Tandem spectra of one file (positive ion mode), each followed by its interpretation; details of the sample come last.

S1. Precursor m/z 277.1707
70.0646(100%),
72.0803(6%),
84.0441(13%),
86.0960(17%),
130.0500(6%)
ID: Small ions: 86.0960 C5H12N+, 72.0803 C4H10N+, 70.0646 C4H8N+. Often a marker: 86.0960 (leucine or isoleucine immonium), 70.0646 (proline immonium); isomers are possible. Candidate ion formulas, none certain: C19H21N2+ 0.60. If right, neutral C19H20N2, [M+H]+. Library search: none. It comes off at 448 s.

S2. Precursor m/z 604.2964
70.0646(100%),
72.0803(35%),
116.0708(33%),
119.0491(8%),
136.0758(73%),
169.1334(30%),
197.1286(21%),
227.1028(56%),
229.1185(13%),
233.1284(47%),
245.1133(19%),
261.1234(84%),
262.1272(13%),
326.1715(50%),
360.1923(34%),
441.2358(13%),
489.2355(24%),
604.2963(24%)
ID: [M+H]+ of C29H41N5O9; probably beta-casochemotide-1, CC(C)C(NC(=O)C1CCCN1C(=O)C(N)Cc1ccc(O)cc1)C(=O)NC(CCC(=O)O)C(=O)N1CCCC1C(=O)O or a near isomer. It comes off at 446 s.
Structure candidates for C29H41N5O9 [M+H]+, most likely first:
  75% beta-casochemotide-1, CC(C)C(NC(=O)C1CCCN1C(=O)C(N)Cc1ccc(O)cc1)C(=O)NC(CCC(=O)O)C(=O)N1CCCC1C(=O)O
  25% something else

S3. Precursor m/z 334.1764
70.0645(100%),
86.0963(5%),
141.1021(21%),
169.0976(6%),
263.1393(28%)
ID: [M+H]+ of C17H23N3O4; probably Ala-Pro-Phe, CC(N)C(=O)N1CCCC1C(=O)NC(Cc1ccccc1)C(=O)O or a near isomer. It comes off at 439 s.
Structure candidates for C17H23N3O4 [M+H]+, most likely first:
  75% Ala-Pro-Phe, CC(N)C(=O)N1CCCC1C(=O)NC(Cc1ccccc1)C(=O)O
  25% something else

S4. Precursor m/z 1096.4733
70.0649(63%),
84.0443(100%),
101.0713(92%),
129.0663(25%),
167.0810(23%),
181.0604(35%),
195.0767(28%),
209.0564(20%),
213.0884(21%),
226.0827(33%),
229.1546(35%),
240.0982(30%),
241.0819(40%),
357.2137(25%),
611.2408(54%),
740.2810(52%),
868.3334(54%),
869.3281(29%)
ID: Small ions: 129.0663 C5H9N2O2+, 101.0713 C4H9N2O+, 84.0443 C4H6NO+, 70.0649 C4H8N+. Often a marker: 84.0443 (glutamate or glutamine fragment), 70.0649 (proline immonium); isomers are possible. No formula scored well. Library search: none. It comes off at 443 s.

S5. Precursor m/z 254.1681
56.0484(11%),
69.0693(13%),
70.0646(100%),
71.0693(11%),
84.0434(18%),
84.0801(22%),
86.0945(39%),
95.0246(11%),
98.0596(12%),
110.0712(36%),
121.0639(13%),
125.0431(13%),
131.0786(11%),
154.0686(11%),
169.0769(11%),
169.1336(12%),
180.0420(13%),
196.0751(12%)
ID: Small ions: 110.0712 C5H8N3+, 70.0646 C4H8N+, 69.0693 C5H9+. Often a marker: 110.0712 (histidine immonium), 70.0646 (proline immonium); isomers are possible. No formula scored well. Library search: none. It comes off at 448 s.

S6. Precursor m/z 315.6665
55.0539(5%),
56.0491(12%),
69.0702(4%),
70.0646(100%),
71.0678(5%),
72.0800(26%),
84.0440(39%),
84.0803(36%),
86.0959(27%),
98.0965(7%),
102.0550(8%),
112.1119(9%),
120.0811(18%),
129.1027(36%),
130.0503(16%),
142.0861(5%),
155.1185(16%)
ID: Small ions: 86.0959 C5H12N+, 84.0803 C5H10N+, 84.0440 C4H6NO+, 70.0646 C4H8N+, 56.0491 C3H6N+. Often a marker: 86.0959 (leucine or isoleucine immonium), 84.0803 (lysine or pipecolate immonium), 84.0440 (glutamate or glutamine fragment); isomers are possible. No formula scored well. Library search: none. It comes off at 436 s.

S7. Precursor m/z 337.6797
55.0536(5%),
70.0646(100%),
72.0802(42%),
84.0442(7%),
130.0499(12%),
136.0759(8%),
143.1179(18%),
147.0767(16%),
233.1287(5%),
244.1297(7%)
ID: Small ions: 136.0759 C8H10NO+, 130.0499 C5H8NO3+, 84.0442 C4H6NO+, 72.0802 C4H10N+, 70.0646 C4H8N+. Often a marker: 70.0646 (proline immonium); isomers are possible. No formula scored well. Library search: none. It comes off at 432 s.

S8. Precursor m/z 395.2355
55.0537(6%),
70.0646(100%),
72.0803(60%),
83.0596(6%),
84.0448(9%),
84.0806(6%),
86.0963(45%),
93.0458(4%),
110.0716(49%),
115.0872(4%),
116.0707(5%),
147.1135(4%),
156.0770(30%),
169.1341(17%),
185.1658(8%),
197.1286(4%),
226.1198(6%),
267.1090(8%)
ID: Small ions: 156.0770 C6H10N3O2+, 110.0716 C5H8N3+, 86.0963 C5H12N+, 72.0803 C4H10N+, 70.0646 C4H8N+. Often a marker: 110.0716 (histidine immonium), 86.0963 (leucine or isoleucine immonium), 70.0646 (proline immonium); isomers are possible. No formula scored well. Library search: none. It comes off at 434 s.

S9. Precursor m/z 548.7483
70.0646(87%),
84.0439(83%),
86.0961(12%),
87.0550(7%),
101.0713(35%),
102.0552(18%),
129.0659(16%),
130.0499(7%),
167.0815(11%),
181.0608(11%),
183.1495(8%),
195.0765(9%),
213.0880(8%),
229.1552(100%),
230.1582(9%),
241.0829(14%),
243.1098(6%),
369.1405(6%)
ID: Small ions: 129.0659 C5H9N2O2+, 102.0552 C4H8NO2+, 101.0713 C4H9N2O+, 84.0439 C4H6NO+, 70.0646 C4H8N+. Often a marker: 84.0439 (glutamate or glutamine fragment), 70.0646 (proline immonium); isomers are possible. No formula scored well. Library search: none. It comes off at 442 s.

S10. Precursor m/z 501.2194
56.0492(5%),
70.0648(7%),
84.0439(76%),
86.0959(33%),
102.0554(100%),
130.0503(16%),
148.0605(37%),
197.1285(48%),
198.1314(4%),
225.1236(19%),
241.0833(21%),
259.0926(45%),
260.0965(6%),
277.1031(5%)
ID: Ion C21H33N4O10+, likely [M+H]+ of C21H32N4O10; structure open. It comes off at 438 s.
Structure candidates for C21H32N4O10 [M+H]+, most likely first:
  13% CC(C)CC(NC(=O)C1CCC(=O)N1)C(=O)NC(CCC(=O)O)C(=O)NC(CCC(=O)O)C(=O)O (in silico)
  5% CCC(C)C(NC(=O)C1CCC(=O)N1)C(=O)NC(CCC(=O)O)C(=O)NC(CCC(=O)O)C(=O)O (in silico)
  82% something else

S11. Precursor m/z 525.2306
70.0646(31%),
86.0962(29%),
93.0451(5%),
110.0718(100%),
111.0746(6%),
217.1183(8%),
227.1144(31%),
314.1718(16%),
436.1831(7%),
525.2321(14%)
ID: Ion C22H33N6O9+, likely [M+H]+ of C22H32N6O9; structure open. It comes off at 434 s.

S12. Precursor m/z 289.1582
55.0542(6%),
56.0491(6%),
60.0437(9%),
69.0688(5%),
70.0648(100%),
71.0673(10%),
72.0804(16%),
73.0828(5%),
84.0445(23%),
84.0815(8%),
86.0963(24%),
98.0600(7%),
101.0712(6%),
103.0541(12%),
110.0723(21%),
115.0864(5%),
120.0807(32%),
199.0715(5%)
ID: Small ions: 103.0541 C8H7+, 86.0963 C5H12N+, 84.0445 C4H6NO+, 72.0804 C4H10N+, 70.0648 C4H8N+. Often a marker: 86.0963 (leucine or isoleucine immonium), 84.0445 (glutamate or glutamine fragment), 70.0648 (proline immonium); isomers are possible. Candidate ion formulas, none certain: C13H25N2O3S+ 0.54. If right, neutral C13H24N2O3S, [M+H]+. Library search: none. It comes off at 434 s.

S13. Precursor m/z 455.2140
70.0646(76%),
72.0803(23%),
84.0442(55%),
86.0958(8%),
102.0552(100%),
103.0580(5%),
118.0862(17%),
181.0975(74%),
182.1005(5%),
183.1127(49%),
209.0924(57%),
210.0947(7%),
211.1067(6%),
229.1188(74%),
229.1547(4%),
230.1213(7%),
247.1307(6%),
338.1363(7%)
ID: Ion C20H31N4O8+, likely [M+H]+ of C20H30N4O8; structure open. It comes off at 449 s.
Structure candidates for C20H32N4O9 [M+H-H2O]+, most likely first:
  10% CC(C)C(NC(=O)C(CCC(=O)O)NC(=O)C1CCCN1C(=O)C(N)CCC(=O)O)C(=O)O (in silico)
  90% something else

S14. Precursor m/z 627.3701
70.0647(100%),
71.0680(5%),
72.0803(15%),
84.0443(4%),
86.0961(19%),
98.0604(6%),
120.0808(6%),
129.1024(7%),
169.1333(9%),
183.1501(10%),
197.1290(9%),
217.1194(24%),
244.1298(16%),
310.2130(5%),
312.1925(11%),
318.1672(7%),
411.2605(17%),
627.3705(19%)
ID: Tentatively CCC(C)C(NC(=O)C1CCCN1C(=O)C(N)C(C)C)C(=O)NC(C(=O)N1CCCC1C(=O)NC(C(=O)O)C(C)O)C(C)O or a related isomer (C29H50N6O9, [M+H]+). It comes off at 434 s.
Structure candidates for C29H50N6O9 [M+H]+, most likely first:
  12% CCC(C)C(NC(=O)C1CCCN1C(=O)C(N)C(C)C)C(=O)NC(C(=O)N1CCCC1C(=O)NC(C(=O)O)C(C)O)C(C)O
  3% CC(C)CC(NC(=O)C1CCCN1C(=O)C(N)C(C)C)C(=O)NC(C(=O)N1CCCC1C(=O)NC(C(=O)O)C(C)O)C(C)O (in silico)
  85% something else

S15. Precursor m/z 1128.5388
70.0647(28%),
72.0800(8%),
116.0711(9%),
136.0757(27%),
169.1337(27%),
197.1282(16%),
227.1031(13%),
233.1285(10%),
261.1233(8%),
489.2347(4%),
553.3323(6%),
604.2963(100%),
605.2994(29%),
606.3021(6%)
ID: Small ions: 169.1337 C9H17N2O+, 136.0757 C8H10NO+, 116.0711 C5H10NO2+, 70.0647 C4H8N+. Often a marker: 136.0757 (tyrosine immonium), 70.0647 (proline immonium); isomers are possible. No formula scored well. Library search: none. It comes off at 446 s.

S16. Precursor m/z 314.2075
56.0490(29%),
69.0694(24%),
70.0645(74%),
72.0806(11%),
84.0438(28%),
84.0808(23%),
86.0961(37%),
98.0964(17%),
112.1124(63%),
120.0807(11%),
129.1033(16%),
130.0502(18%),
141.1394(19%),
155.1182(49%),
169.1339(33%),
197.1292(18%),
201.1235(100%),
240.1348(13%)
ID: Ion formula probably C15H28N3O4+. It comes off at 438 s.

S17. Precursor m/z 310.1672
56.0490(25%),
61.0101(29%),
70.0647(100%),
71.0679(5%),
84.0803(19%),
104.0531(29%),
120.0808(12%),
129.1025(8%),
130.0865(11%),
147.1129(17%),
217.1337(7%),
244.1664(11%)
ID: Small ions: 130.0865 C6H12NO2+, 120.0808 C8H10N+, 84.0803 C5H10N+, 70.0647 C4H8N+, 56.0490 C3H6N+. Often a marker: 84.0803 (lysine or pipecolate immonium), 70.0647 (proline immonium); isomers are possible. Candidate ion formulas, none certain: C13H28NO5S+ 0.33. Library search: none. It comes off at 448 s.

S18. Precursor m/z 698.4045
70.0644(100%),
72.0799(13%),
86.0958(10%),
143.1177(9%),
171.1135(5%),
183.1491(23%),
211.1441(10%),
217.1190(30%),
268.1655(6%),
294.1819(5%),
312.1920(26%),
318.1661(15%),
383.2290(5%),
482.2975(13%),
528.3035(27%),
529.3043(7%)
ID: Ion C32H56N7O10+, likely [M+H]+ of C32H55N7O10; structure open. It comes off at 450 s.

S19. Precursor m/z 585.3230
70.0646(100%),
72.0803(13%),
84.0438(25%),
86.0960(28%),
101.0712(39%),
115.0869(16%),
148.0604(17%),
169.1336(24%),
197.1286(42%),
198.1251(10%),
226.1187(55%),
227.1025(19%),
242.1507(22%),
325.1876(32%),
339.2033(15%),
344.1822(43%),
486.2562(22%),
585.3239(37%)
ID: Tentatively CC(C)CC(NC(=O)C(CCC(N)=O)NC(=O)C1CCCN1C(=O)C(N)C(C)C)C(=O)NC(CCC(=O)O)C(=O)O or a related isomer (C26H44N6O9, [M+H]+). Class: Polypeptides. It comes off at 441 s.
Structure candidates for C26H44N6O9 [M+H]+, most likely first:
  13% CC(C)CC(NC(=O)C(CCC(N)=O)NC(=O)C1CCCN1C(=O)C(N)C(C)C)C(=O)NC(CCC(=O)O)C(=O)O
  87% something else

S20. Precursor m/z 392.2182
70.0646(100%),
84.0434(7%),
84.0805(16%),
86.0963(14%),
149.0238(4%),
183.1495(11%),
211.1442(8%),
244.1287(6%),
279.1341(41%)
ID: Tentatively Ile-Pro-Tyr, CCC(C)C(N)C(=O)N1CCCC1C(=O)NC(Cc1ccc(O)cc1)C(=O)O or a related isomer (C20H29N3O5, [M+H]+). It comes off at 450 s.
Structure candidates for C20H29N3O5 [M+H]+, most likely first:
  29% Ile-Pro-Tyr, CCC(C)C(N)C(=O)N1CCCC1C(=O)NC(Cc1ccc(O)cc1)C(=O)O
  15% Leu-Pro-Tyr, CC(C)CC(N)C(=O)N1CCCC1C(=O)NC(Cc1ccc(O)cc1)C(=O)O
  56% something else

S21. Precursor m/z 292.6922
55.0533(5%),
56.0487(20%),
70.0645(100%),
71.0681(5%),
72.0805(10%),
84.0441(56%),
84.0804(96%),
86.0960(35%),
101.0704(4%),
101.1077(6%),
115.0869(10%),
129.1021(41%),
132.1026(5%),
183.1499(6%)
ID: Small ions: 86.0960 C5H12N+, 84.0804 C5H10N+, 84.0441 C4H6NO+, 72.0805 C4H10N+, 70.0645 C4H8N+. Often a marker: 86.0960 (leucine or isoleucine immonium), 84.0804 (lysine or pipecolate immonium), 84.0441 (glutamate or glutamine fragment); isomers are possible. No formula scored well. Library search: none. It comes off at 438 s.

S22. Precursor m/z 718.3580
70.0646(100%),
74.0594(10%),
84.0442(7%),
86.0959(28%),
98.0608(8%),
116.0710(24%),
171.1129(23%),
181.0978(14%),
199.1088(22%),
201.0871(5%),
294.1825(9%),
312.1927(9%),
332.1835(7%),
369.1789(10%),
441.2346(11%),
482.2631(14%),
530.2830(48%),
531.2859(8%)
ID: Ion C30H52N7O13+, likely [M+H]+ of C30H51N7O13; structure open. It comes off at 435 s.

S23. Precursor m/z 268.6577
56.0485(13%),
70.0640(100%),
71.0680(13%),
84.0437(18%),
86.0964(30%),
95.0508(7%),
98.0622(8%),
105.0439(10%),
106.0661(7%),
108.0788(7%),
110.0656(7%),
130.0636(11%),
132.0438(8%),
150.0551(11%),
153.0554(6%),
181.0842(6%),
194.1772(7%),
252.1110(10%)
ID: No formula scored well. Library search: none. It comes off at 446 s.

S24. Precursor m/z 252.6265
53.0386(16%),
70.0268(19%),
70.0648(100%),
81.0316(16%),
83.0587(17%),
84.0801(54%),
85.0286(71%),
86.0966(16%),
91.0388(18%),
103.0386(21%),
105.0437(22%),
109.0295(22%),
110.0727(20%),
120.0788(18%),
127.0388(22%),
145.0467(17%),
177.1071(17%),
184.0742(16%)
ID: No formula scored well. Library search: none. It comes off at 432 s.

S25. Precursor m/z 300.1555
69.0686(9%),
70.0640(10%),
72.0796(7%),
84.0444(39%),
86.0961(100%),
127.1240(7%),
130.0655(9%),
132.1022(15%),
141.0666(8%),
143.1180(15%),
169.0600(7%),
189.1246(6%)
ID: Ion C13H22N3O5+, likely [M+H]+ of C13H21N3O5; structure open. It comes off at 436 s.
Structure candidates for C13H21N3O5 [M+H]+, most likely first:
  13% CCC(C)C(NC(=O)CNC(=O)C1CCC(=O)N1)C(=O)O (in silico)
  87% something else

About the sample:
Source: Pseudomonas aeruginosa
MS platform: timsTOF Pro
Strain: isolate CH2690
Medium: LB medium
Material: bacterial cell pellet
Time: grown to OD600 about 2
Extract: methanol
Method: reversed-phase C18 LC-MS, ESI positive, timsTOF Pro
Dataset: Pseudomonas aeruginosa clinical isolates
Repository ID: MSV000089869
